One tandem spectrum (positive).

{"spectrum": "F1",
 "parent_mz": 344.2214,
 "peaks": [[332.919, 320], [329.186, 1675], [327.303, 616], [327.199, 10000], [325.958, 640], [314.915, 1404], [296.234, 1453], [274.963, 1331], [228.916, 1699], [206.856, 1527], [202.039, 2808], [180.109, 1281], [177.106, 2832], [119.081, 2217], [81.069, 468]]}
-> Best ion formula, uncertain: C21H30NO3+. Some main peaks are unassigned, so the spectrum may be mixed. RT 578 s.

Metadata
Instrument: maXis
Sample metadata: method: C18 reverse phase, ESI positive, maXis; run type: pooled QC
Project: Shiseido skin samples
Keywords: skin, beauty products
